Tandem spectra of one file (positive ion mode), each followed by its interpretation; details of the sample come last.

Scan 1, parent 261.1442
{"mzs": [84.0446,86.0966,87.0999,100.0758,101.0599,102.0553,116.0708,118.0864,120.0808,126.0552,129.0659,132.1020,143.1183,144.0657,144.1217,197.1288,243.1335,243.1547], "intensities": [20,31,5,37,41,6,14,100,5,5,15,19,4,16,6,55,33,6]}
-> Tentatively gamma-Glutamylleucine, CC(C)CC(NC(=O)CCC(N)C(=O)O)C(=O)O or a related isomer (C11H20N2O5, [M+H]+). Class: Carboxylic acids and derivatives. Retention time: 1.0 min.
Peak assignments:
- 243.1335 = C11H19N2O4+
- 197.1288 = C10H17N2O2+
- 144.0657 = C6H10NO3+
- 143.1183 = C7H15N2O+
- 132.1020 = C6H14NO2+
- 129.0659 = C5H9N2O2+
- 126.0552 = C6H8NO2+
- 120.0808 = C8H10N+
- 118.0864 = C5H12NO2+
- 116.0708 = C5H10NO2+
- 102.0553 = C4H8NO2+
- 101.0599 = C5H9O2+
- 100.0758 = C5H10NO+
- 86.0966 = C5H12N+
- 84.0446 = C4H6NO+

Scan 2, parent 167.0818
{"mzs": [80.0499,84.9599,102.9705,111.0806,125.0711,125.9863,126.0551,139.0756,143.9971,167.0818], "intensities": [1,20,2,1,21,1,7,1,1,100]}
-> Best ion formula, uncertain: C8H11N2O2+. Retention time: 0.8 min.
Peak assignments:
- 167.0818 = precursor
- 126.0551 = C6H8NO2+
- 125.0711 = C6H9N2O+

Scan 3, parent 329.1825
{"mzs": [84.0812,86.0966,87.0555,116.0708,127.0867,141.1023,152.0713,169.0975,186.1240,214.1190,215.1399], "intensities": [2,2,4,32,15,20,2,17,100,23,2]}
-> Tentatively Asn-Val-Pro, CC(C)C(NC(=O)C(N)CC(N)=O)C(=O)N1CCCC1C(=O)O or a related isomer (C14H24N4O5, [M+H]+). Class: Carboxylic acids and derivatives. Retention time: 1.0 min.
Possible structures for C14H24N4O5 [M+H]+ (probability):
- 0.54 Asn-Val-Pro, CC(C)C(NC(=O)C(N)CC(N)=O)C(=O)N1CCCC1C(=O)O
- 0.46 not listed
Peak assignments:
- 214.1190 = C9H16N3O3+
- 186.1240 = C8H16N3O2+
- 169.0975 = C8H13N2O2+
- 141.1023 = C7H13N2O+
- 127.0867 = C6H11N2O+
- 116.0708 = C5H10NO2+

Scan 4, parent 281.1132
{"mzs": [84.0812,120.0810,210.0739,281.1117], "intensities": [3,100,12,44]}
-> [M+H]+ of C13H16N2O5; probably H-phe-asp-oh, NC(Cc1ccccc1)C(=O)NC(CC(=O)O)C(=O)O or a near isomer. Class: Carboxylic acids and derivatives. Retention time: 0.9 min.
Possible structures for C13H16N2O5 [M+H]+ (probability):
- 0.71 H-phe-asp-oh, NC(Cc1ccccc1)C(=O)NC(CC(=O)O)C(=O)O
- 0.29 not listed
Peak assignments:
- 281.1117 = precursor
- 120.0810 = C8H10N+

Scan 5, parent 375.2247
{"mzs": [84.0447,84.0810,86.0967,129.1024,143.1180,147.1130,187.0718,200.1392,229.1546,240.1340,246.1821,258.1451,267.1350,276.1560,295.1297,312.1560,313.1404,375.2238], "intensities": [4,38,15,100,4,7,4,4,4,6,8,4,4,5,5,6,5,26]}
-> Best ion formula, uncertain: C16H31N4O6+. Another ion of the same compound would help confirm this. Retention time: 0.9 min.
Peak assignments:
- 375.2238 = precursor
- 312.1560 = C14H22N3O5+
- 276.1560 = C11H22N3O5+
- 246.1821 = C11H24N3O3+
- 240.1340 = C11H18N3O3+
- 200.1392 = C9H18N3O2+
- 187.0718 = C7H11N2O4+
- 147.1130 = C6H15N2O2+
- 143.1180 = C7H15N2O+
- 129.1024 = C6H13N2O+
- 86.0967 = C5H12N+
- 84.0810 = C5H10N+

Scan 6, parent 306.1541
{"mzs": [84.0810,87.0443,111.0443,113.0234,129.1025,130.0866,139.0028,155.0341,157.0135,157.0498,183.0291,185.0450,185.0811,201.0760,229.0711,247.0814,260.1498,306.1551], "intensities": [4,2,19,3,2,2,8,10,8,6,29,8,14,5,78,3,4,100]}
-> Best ion formula, uncertain: C13H24NO7+. Retention time: 0.8 min.
Peak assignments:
- 306.1551 = precursor
- 260.1498 = C12H22NO5+
- 229.0711 = C10H13O6+
- 201.0760 = C9H13O5+
- 185.0811 = C9H13O4+
- 157.0498 = C7H9O4+
- 157.0135 = C6H5O5+
- 155.0341 = C7H7O4+
- 113.0234 = C5H5O3+
- 111.0443 = C6H7O2+
- 84.0810 = C5H10N+

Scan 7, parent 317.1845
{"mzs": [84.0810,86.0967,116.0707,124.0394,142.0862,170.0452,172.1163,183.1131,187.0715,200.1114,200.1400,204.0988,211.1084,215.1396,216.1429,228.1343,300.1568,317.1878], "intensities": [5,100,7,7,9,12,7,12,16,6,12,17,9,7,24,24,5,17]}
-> Tentatively Leu-Asn-Ala, CC(C)CC(N)C(=O)NC(CC(N)=O)C(=O)NC(C)C(=O)O or a related isomer (C13H24N4O5, [M+H]+). Retention time: 0.9 min.
Possible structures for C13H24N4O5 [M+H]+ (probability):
- 0.30 Leu-Asn-Ala, CC(C)CC(N)C(=O)NC(CC(N)=O)C(=O)NC(C)C(=O)O
- 0.13 Ile-Asn-Ala, CCC(C)C(N)C(=O)NC(CC(N)=O)C(=O)NC(C)C(=O)O
- 0.57 not listed
Peak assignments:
- 300.1568 = C13H22N3O5+
- 228.1343 = C10H18N3O3+
- 215.1396 = C10H19N2O3+
- 211.1084 = C10H15N2O3+
- 204.0988 = C7H14N3O4+
- 200.1400 = C9H18N3O2+
- 187.0715 = C7H11N2O4+
- 183.1131 = C9H15N2O2+
- 170.0452 = C7H8NO4+
- 142.0862 = C7H12NO2+
- 124.0394 = C6H6NO2+
- 116.0707 = C5H10NO2+
- 86.0967 = C5H12N+
- 84.0810 = C5H10N+

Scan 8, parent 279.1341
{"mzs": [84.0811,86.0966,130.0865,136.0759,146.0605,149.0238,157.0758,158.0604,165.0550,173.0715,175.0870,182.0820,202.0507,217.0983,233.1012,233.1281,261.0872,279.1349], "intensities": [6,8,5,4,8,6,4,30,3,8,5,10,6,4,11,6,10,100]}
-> Tentatively prolyltyrosine, O=C(O)C(Cc1ccc(O)cc1)NC(=O)C1CCCN1 or a related isomer (C14H18N2O4, [M+H]+). Retention time: 0.9 min.
Possible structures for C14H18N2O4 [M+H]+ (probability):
- 0.57 prolyltyrosine, O=C(O)C(Cc1ccc(O)cc1)NC(=O)C1CCCN1
- 0.43 not listed
Peak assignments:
- 279.1349 = precursor
- 233.1281 = C13H17N2O2+
- 217.0983 = C12H13N2O2+
- 202.0507 = C11H8NO3+
- 182.0820 = C9H12NO3+
- 175.0870 = C10H11N2O+
- 173.0715 = C10H9N2O+
- 165.0550 = C9H9O3+
- 158.0604 = C10H8NO+
- 157.0758 = C10H9N2+
- 149.0238 = C8H5O3+
- 146.0605 = C9H8NO+
- 136.0759 = C8H10NO+
- 130.0865 = C6H12NO2+
- 86.0966 = C5H12N+
- 84.0811 = C5H10N+

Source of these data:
Organism or sample type: Mus musculus
Mass spectrometer: Q Exactive
Material: feces
Study: IHCair BSH mouse fecal QE
